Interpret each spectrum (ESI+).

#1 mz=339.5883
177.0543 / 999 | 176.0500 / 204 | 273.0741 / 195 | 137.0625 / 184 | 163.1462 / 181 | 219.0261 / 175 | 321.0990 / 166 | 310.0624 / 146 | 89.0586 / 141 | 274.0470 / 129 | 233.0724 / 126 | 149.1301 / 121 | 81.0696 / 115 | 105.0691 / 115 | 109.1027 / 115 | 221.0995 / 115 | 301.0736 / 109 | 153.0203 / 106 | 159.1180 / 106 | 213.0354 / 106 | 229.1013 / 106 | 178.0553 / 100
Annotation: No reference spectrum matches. Formula: undetermined. Small ions: 105.0691 C8H9+, 81.0696 C6H9+. Elutes at 2.7 min.

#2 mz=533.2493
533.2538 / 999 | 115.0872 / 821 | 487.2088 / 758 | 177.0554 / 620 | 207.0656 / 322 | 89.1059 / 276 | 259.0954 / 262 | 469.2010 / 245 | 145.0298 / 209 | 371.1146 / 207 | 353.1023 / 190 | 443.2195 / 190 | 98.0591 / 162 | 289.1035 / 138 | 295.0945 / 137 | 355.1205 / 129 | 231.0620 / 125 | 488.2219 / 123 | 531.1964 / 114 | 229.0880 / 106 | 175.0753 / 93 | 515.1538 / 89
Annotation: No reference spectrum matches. Formula: undetermined. Small ions: 115.0872 C5H11N2O+. Elutes at 2.1 min.

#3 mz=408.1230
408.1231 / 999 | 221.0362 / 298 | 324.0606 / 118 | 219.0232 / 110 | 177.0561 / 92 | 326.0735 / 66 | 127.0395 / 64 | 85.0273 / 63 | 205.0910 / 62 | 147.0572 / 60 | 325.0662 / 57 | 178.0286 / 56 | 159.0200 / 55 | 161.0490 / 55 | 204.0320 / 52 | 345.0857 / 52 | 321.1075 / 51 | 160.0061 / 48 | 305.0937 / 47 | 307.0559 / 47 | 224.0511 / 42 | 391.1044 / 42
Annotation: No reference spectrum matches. Formula: undetermined. Small ions: 127.0395 C6H7O3+. Elutes at 3.3 min.

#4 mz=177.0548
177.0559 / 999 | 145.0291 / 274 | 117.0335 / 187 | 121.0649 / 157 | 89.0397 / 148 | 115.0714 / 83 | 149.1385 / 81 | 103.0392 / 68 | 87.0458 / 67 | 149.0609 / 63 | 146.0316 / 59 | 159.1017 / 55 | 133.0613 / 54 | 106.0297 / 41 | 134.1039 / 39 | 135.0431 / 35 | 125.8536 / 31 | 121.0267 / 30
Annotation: Likely formula C10H8O3 ([M+H]+, ion C10H9O3+). Elutes at 2.0 min.

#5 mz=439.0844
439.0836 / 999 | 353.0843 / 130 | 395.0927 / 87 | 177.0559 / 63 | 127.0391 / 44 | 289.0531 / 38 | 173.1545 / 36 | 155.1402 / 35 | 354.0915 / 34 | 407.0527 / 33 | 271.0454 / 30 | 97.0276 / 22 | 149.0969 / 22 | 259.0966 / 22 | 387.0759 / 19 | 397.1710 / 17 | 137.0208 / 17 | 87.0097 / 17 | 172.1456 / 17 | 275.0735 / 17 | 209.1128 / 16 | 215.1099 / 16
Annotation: Ion formula probably C17H20NaO12+. Elutes at 2.2 min.
Peak formulas, by exact mass: 97.0276 C5H5O2+; 127.0391 C6H7O3+; 137.0208 C5H6NaO3+; 149.0969 C10H13O+; 259.0966 C15H15O4+; 271.0454 C11H11O8+; 275.0735 C9H16NaO8+; 289.0531 C9H14NaO9+; 353.0843 C14H18NaO9+ loss of C3H2O3; 354.0915 C14H19NaO9+•; 395.0927 C16H20NaO10+ loss of CO2; 439.0836 precursor

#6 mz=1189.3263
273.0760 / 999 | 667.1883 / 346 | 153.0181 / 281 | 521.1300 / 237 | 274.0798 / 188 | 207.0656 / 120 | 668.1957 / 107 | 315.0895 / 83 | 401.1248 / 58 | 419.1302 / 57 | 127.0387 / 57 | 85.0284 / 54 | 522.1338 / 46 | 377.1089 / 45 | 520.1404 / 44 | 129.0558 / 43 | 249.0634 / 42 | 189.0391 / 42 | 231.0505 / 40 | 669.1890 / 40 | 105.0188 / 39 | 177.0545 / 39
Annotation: Ion formula probably C54H61O30+. Elutes at 3.1 min.
Peak formulas, by exact mass: 85.0284 C4H5O2+; 127.0387 C6H7O3+; 153.0181 C7H5O4+; 189.0391 C7H9O6+; 207.0656 C11H11O4+; 231.0505 C9H11O7+; 273.0760 C15H13O5+; 377.1089 C15H21O11+

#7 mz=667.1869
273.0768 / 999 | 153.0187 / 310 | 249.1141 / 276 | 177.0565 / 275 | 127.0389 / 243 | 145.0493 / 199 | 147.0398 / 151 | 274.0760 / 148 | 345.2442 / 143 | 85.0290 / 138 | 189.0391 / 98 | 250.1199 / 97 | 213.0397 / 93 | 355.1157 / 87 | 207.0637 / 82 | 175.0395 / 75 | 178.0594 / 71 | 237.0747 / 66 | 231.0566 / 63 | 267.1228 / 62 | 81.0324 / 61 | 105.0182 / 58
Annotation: Likely formula C30H34O17 ([M+H]+, ion C30H35O17+). Elutes at 2.5 min.

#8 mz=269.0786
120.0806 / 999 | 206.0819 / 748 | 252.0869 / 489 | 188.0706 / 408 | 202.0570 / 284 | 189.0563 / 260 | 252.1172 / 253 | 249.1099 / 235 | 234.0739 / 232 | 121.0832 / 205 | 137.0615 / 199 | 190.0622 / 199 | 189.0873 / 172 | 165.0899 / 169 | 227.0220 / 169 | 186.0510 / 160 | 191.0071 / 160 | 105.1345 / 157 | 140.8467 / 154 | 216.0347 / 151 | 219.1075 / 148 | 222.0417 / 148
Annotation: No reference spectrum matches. Formula: undetermined. Small ions: 120.0806 C8H10N+. Possible markers: 120.0806 (phenylalanine immonium). Elutes at 1.9 min.

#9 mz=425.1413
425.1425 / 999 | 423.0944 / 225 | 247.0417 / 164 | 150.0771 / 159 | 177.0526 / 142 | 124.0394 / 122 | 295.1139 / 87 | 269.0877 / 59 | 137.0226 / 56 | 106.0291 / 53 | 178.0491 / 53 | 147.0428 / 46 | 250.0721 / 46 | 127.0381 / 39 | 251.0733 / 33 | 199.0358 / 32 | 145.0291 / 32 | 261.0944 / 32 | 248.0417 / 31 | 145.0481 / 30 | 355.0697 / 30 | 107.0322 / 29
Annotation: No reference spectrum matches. Formula: undetermined. Small ions: 150.0771 C6H8N5+, 124.0394 C6H6NO2+. Elutes at 1.7 min.

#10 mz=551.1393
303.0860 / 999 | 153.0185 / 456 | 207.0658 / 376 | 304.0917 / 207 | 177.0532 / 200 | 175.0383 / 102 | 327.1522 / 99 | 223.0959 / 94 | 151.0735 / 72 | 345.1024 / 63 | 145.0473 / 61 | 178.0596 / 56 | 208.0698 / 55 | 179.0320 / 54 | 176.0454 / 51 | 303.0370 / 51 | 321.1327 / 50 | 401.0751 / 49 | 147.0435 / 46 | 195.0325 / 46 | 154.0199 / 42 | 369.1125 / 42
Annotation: Likely formula C25H26O14 ([M+H]+, ion C25H27O14+). Elutes at 3.2 min.
Candidates for C25H26O14 [M+H]+, with the chance of each: 6% COc1cc(C2Oc3cc(O)cc(O)c3C=C2OC2OC(COC(=O)CC(=O)O)C(O)C(O)C2O)ccc1O; 4% COc1cc(C2CC(=O)c3c(O)cc(OC4OC(COC(=O)CC(=O)O)C(O)C(O)C4O)cc3O2)ccc1O (in silico); 90% not listed
Peak formulas, by exact mass: 147.0435 C9H7O2+; 153.0185 C7H5O4+; 175.0383 C10H7O3+; 207.0658 C11H11O4+; 223.0959 C12H15O4+; 303.0860 C16H15O6+; 321.1327 C17H21O6+; 369.1125 C24H17O4+

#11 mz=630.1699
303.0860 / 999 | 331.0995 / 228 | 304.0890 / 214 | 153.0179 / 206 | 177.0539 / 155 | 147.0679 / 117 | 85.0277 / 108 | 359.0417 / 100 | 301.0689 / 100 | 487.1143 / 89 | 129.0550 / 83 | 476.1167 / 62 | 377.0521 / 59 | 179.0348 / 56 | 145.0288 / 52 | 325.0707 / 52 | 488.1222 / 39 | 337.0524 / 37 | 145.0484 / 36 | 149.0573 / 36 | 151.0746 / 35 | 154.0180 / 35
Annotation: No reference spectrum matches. Formula: undetermined. Small ions: 129.0550 C6H9O3+, 85.0277 C4H5O2+. Elutes at 2.9 min.

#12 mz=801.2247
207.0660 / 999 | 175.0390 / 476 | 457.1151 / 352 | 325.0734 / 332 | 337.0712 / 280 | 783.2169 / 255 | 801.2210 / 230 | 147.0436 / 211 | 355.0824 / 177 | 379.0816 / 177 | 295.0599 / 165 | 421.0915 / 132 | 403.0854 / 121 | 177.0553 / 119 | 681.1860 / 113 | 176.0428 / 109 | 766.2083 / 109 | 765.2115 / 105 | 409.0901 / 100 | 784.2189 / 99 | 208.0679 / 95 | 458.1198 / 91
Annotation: Ion formula C38H41O19+; adduct and structure open. Elutes at 3.2 min.

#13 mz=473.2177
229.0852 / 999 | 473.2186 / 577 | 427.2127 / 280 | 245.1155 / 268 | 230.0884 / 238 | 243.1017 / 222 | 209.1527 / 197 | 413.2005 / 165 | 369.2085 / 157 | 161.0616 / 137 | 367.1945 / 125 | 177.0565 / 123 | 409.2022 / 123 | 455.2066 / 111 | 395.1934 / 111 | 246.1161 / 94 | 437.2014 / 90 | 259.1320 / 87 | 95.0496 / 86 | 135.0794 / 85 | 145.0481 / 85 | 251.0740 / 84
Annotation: Likely formula C26H32O8 ([M+H]+, ion C26H33O8+). This scan alone may not settle the call. Elutes at 3.0 min.
Candidates for C26H32O8 [M+H]+, with the chance of each: 17% CC1(C)OC2CC(=O)OCC23C1CC(O)C1(C)C3CCC2(C)C(c3ccoc3)OC(=O)C3OC321; 5% Isoobacunoic acid, CC1(C)OC(CC(=O)O)C2(C)C1CC(=O)C1(C)C2CCC2(C)C(c3ccoc3)OC(=O)C3OC321; 78% not listed
Peak formulas, by exact mass: 95.0496 C6H7O+; 135.0794 C9H11O+; 209.1527 C13H21O2+; 229.0852 C14H13O3+; 243.1017 C15H15O3+; 259.1320 C16H19O3+; 409.2022 C25H29O5+ loss of CH2O2 + H2O; 427.2127 C25H31O6+ loss of CH2O2; 455.2066 C26H31O7+ loss of H2O; 473.2186 precursor

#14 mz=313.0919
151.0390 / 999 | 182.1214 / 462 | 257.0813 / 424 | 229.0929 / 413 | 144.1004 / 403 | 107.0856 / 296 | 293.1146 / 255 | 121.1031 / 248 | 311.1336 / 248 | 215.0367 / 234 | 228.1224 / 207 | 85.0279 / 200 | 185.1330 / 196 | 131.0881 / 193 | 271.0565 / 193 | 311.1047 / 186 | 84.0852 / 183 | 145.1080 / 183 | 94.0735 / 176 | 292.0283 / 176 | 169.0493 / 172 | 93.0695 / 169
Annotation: Ion formula probably C14H17O8+. Much of the strong signal is not assigned to this ion. Elutes at 2.0 min.

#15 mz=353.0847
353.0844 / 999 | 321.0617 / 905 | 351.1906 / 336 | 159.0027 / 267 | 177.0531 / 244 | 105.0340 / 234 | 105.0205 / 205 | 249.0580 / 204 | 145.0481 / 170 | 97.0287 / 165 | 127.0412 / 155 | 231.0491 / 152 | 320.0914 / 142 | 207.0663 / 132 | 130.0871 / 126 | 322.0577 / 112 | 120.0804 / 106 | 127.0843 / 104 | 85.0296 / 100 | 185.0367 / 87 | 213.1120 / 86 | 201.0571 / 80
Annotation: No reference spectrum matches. Formula: undetermined. Losses from the precursor: C6H8O6 to 177.0531. Small ions: 120.0804 C8H10N+, 97.0287 C5H5O2+. Elutes at 1.9 min.

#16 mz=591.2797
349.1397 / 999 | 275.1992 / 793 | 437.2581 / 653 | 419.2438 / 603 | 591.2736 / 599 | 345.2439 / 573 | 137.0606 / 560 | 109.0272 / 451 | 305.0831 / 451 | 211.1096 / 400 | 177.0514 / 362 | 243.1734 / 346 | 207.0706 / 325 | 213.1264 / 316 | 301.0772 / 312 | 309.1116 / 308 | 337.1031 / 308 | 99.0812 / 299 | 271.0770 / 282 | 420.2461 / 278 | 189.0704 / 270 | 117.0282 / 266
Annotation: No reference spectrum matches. Formula: undetermined. Elutes at 3.3 min.

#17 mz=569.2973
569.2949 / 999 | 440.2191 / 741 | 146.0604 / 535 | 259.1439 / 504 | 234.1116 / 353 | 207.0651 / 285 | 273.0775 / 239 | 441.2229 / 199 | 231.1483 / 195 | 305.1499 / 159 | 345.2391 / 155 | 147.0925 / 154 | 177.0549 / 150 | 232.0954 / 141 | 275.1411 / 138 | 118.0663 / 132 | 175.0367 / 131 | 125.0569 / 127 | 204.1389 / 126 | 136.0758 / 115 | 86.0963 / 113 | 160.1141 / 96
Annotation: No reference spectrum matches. Formula: undetermined. Small ions: 136.0758 C8H10NO+, 86.0963 C5H12N+. Possible markers: 136.0758 (tyrosine immonium), 86.0963 (leucine or isoleucine immonium). Elutes at 2.5 min.

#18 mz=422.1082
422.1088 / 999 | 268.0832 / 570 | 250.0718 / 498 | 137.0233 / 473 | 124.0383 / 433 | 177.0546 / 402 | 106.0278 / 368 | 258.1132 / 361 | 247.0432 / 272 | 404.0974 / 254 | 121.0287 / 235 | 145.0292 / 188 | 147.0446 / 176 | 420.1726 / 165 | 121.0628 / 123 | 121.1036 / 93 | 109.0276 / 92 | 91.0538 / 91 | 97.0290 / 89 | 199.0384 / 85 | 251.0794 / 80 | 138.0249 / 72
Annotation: Likely formula C19H19NO10 ([M+H]+, ion C19H20NO10+). This scan alone may not settle the call. Elutes at 1.7 min.
Peak formulas, by exact mass: 91.0538 C7H7+; 97.0290 C5H5O2+; 106.0278 C6H4NO+; 109.0276 C6H5O2+; 121.0287 C7H5O2+; 124.0383 C6H6NO2+; 137.0233 C7H5O3+; 145.0292 C9H5O2+; 147.0446 C9H7O2+; 177.0546 C10H9O3+; 199.0384 C12H7O3+; 250.0718 C12H12NO5+; 251.0794 C12H13NO5+•; 258.1132 C15H16NO3+; 404.0974 C19H18NO9+ loss of H2O; 422.1088 precursor

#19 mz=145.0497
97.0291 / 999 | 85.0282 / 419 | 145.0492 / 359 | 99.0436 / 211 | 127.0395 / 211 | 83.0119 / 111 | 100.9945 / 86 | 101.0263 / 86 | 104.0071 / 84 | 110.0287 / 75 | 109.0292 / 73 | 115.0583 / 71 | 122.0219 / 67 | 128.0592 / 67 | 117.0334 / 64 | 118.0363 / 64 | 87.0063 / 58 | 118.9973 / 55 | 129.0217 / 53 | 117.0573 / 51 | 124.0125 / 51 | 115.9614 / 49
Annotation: Ion formula C6H9O4+; adduct and structure open. This scan alone may not settle the call. Elutes at 2.4 min.
Peak formulas, by exact mass: 83.0119 C4H3O2+ loss of C2H6O2; 85.0282 C4H5O2+ loss of C2H4O2; 97.0291 C5H5O2+ loss of CH4O2; 99.0436 C5H7O2+ loss of CH2O2; 109.0292 C6H5O2+ loss of 2 H2O; 127.0395 C6H7O3+ loss of H2O; 145.0492 precursor

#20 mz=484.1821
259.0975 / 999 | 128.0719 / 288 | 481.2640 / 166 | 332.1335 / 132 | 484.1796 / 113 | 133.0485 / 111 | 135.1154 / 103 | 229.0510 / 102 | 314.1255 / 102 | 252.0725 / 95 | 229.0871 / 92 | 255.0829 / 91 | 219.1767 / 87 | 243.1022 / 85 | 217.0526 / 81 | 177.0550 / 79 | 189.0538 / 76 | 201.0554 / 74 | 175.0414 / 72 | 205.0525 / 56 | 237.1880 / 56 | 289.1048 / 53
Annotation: Ion formula probably C22H30NO11+. Elutes at 2.1 min.

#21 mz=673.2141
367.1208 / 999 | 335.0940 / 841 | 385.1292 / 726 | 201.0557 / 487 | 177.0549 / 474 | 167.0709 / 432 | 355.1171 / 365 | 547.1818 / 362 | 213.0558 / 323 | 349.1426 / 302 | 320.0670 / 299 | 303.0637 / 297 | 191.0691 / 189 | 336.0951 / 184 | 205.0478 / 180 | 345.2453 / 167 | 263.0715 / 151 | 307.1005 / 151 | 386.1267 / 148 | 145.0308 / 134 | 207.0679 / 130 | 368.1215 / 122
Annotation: Ion formula probably C33H37O15+. This scan alone may not settle the call. Elutes at 3.3 min.

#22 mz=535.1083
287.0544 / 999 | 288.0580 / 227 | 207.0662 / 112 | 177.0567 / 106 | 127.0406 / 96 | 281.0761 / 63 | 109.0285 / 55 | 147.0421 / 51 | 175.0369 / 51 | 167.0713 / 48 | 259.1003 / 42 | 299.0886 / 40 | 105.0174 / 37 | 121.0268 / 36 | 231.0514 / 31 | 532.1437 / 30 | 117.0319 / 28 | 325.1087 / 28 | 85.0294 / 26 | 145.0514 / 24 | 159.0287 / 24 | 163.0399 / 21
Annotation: Likely formula C24H22O14 ([M+H]+, ion C24H23O14+). Elutes at 2.9 min.
Candidates, with the chance of each: 9% Luteolin 7-O-(6''-malonylglucoside), O=C(O)CC(=O)OCC1OC(Oc2cc(O)c3c(=O)cc(-c4ccc(O)c(O)c4)oc3c2)C(O)C(O)C1O as [M+H]+; 5% O=C(O)CC(=O)OCC1OC(Oc2cc3c(O)cc(O)cc3[o+]c2-c2ccc(O)c(O)c2)C(O)C(O)C1O as [M]+; 86% not listed
Peak formulas, by exact mass: 109.0285 C6H5O2+; 287.0544 C15H11O6+

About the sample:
Source: Citrus sinensis
MS platform: maXis 4G
Preparation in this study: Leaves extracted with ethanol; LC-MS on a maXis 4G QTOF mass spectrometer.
Extract: ethanol
Method: maXis 4G LC-MS
Material: leaf
Study: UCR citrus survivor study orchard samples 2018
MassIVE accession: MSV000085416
